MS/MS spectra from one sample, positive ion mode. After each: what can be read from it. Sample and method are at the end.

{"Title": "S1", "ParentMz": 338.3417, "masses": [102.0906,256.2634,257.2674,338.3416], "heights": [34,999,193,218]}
Likely N-cyclohexylhexadecanamide, CCCCCCCCCCCCCCCC(=O)NC1CCCCC1 or a close isomer (C22H43NO, [M+H]+). Likely class: Fatty Acyls. (p = 0.74). It comes off at 402 s.
Candidates for C22H43NO [M+H]+, with the chance of each: N-cyclohexylhexadecanamide, CCCCCCCCCCCCCCCC(=O)NC1CCCCC1 (0.74); something else (0.26)
Peak formulas, by exact mass: 338.3416 = precursor; 256.2634 = C16H34NO+ loss of C6H10

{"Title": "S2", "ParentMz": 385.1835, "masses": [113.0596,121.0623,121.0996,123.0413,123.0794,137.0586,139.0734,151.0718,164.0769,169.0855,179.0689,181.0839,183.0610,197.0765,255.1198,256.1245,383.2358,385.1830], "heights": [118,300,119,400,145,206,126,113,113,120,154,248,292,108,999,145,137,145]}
Low-mass fragments fit 169.0855 C9H13O3+, 113.0596 C6H9O2+. Formula: undetermined. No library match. It comes off at 411 s.

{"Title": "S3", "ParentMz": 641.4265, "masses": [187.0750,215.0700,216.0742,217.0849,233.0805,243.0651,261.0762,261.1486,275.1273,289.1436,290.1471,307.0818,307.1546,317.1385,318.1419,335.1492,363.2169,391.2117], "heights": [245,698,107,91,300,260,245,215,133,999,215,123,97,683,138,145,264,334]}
Ion formula probably C35H61O10+. Another ion of the same compound would help confirm this. It comes off at 408 s.

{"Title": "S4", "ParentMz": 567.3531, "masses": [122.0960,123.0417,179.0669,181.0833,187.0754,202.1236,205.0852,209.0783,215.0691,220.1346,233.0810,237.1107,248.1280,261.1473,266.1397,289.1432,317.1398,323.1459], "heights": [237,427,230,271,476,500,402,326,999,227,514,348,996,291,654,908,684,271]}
Low-mass fragments fit 122.0960 C8H12N+. Formula: undetermined. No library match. It comes off at 409 s.

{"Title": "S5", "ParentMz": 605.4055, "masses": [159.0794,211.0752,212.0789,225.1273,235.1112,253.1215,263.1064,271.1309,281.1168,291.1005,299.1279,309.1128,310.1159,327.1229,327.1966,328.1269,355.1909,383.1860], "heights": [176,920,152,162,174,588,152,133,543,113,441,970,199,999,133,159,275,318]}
Ion formula probably C35H57O8+. Another ion of the same compound would help confirm this. It comes off at 405 s.

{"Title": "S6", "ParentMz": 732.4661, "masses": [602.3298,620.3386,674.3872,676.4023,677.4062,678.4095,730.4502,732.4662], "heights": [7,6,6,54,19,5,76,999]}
Losses from the precursor: C4H8 to 676.4023. Formula candidates: C39H67NNaO10+ (score 0.53, explains 100%). Top candidate: [M+Na]+ of C39H67NO10. If C39H67NNaO10+: fragment formulas: 676.4023 C35H59NNaO10+, 674.3872 C35H57NNaO10+, 620.3386 C31H51NNaO10+, 602.3298 C31H49NNaO9+. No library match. It comes off at 398 s.

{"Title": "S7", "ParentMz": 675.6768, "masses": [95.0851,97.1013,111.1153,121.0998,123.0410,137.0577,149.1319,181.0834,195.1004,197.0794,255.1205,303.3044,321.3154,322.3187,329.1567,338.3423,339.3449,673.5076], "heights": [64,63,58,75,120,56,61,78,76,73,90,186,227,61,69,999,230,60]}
The ion is C44H87N2O2+. Another ion of the same compound would help confirm this. It comes off at 411 s.

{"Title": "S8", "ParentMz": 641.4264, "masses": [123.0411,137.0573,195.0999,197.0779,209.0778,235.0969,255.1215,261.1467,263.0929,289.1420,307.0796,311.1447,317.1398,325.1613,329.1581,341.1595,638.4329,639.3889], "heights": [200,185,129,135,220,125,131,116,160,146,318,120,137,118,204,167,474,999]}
Ion formula probably C35H61O10+. Another ion of the same compound would help confirm this. It comes off at 410 s.

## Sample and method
Organism or sample type: Pseudogymnoascus pannorum
Mass spectrometer: impact HD
Preparation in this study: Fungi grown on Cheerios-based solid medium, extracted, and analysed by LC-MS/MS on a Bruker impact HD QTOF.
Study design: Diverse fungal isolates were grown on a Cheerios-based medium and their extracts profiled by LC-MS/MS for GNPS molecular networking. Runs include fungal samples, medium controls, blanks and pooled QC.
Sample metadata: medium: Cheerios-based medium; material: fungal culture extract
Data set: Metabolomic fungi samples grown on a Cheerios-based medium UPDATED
Keywords: Metabolomic, fungi, Microbes, Cheerios
